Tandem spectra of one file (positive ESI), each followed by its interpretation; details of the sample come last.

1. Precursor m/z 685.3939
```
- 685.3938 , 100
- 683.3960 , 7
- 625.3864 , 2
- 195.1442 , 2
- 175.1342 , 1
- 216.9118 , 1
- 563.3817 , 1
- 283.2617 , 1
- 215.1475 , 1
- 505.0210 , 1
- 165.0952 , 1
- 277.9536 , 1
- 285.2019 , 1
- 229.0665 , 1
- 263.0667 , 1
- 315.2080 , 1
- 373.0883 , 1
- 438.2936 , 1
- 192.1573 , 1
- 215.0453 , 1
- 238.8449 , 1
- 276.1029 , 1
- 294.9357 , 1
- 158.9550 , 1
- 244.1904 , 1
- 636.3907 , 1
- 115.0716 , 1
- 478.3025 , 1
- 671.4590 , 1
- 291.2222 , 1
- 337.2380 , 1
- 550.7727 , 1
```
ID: Composition C34H62KO11+; not identified further. This ion alone may not settle the call. Observed at 14.5 min.

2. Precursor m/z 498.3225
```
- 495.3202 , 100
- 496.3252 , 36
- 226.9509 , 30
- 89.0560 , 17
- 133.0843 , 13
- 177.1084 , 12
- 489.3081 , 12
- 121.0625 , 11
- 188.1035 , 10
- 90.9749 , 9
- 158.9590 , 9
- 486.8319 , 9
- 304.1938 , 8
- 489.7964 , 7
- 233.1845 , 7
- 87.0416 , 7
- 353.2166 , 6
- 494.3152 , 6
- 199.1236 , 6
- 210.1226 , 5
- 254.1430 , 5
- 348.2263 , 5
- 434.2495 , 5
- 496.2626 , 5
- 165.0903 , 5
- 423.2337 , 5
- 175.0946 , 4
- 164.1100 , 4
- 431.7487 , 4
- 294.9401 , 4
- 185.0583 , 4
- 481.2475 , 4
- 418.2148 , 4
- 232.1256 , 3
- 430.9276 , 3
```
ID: Best ion formula, uncertain: C23H49NO8P+. The call may need more than this one scan. Some main peaks are unassigned, so the spectrum may be mixed. Observed at 14.5 min.

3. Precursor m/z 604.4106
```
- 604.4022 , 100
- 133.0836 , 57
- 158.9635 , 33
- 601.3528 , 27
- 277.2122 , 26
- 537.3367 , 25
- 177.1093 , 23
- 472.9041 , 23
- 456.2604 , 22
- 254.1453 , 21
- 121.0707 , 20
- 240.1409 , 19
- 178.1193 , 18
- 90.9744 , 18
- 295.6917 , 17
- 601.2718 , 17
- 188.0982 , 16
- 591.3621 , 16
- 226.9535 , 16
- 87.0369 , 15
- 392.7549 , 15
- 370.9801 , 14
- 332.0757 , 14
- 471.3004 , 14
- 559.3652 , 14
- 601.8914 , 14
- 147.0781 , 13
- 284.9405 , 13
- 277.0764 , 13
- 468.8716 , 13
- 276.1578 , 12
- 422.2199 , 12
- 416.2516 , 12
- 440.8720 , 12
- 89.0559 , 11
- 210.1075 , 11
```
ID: Best ion formula, uncertain: C28H62NO10S+. The call may need more than this one scan. Some main peaks are unassigned, so the spectrum may be mixed. Observed at 14.6 min.

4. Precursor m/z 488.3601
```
- 471.3343 , 100 = C26H47O7+
- 488.3595 , 81 = C26H50NO7+ precursor
- 359.2078 , 39 = C18H31O7+
- 472.3371 , 29
- 133.0837 , 16
- 233.1907 , 11 = C16H25O+
- 277.2183 , 11
- 177.1110 , 10
- 121.0616 , 9
- 165.0904 , 8 = C10H13O2+
- 89.0564 , 8
- 360.2115 , 6
- 473.3408 , 5
- 321.2446 , 4
- 271.1536 , 3
```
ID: Likely CC(C)(C)CC(C)(C)c1ccc(OCCOCCOCCOCCOCCOCCO)cc1 (C26H46O7, [M+NH4]+). Class: Benzene and substituted derivatives. Confidence 0.76. Observed at 14.5 min.
Ranked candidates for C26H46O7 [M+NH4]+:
  CC(C)(C)CC(C)(C)c1ccc(OCCOCCOCCOCCOCCOCCO)cc1 (76%)
  other (24%)

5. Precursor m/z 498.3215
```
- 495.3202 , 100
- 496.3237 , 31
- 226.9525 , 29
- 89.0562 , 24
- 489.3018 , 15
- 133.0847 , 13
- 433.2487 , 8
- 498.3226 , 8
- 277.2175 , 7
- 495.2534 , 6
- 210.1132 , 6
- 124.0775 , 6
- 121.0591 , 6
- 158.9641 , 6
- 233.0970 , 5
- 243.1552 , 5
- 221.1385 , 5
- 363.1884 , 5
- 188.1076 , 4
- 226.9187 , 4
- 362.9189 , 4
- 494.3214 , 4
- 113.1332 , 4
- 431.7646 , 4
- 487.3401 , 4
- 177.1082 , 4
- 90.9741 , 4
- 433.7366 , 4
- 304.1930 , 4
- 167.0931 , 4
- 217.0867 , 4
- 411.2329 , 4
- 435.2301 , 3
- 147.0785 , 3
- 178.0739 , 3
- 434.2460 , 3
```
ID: Best ion formula, uncertain: C23H49NO8P+. The call may need more than this one scan. Some main peaks are unassigned, so the spectrum may be mixed. Observed at 14.5 min.

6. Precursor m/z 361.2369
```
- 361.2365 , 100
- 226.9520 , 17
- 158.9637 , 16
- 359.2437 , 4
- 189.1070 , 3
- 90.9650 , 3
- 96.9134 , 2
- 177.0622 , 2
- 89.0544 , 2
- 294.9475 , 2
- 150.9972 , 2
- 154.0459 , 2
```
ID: Best ion formula, uncertain: C20H34NaO4+. This scan alone may not settle the call. Observed at 14.5 min.

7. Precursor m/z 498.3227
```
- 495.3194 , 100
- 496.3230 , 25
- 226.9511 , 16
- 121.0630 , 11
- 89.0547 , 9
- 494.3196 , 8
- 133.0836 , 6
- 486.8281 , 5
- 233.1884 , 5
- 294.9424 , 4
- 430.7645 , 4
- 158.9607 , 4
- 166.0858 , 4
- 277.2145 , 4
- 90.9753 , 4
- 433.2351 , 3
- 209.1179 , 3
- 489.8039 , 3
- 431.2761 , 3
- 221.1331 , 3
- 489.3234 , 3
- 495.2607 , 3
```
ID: Best ion formula, uncertain: C23H49NO8P+. The call may need more than this one scan. Some main peaks are unassigned, so the spectrum may be mixed. Observed at 14.5 min.

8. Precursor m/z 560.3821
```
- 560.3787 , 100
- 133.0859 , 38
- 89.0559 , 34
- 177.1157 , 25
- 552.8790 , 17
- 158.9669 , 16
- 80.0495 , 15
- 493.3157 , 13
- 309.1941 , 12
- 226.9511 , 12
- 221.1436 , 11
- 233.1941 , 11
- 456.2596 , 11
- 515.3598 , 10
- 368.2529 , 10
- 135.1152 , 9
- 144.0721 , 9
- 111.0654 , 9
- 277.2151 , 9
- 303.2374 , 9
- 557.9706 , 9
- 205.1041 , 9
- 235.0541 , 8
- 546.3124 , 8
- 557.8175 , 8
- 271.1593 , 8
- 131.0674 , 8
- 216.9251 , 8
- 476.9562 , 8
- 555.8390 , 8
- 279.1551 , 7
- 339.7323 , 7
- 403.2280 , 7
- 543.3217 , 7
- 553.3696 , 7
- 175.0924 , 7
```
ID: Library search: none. No confident formula. Neutral losses: CH3NO to 515.3598. Small ions: 80.0495 C5H6N+. Observed at 14.5 min.

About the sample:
Species: Citrus sinensis
Acquired on: maXis 4G
Sample metadata: material: leaf; extract: ethanol (100%)
Study: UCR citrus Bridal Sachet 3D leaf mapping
Tags: citrus, orange, HLB, greening, leaf
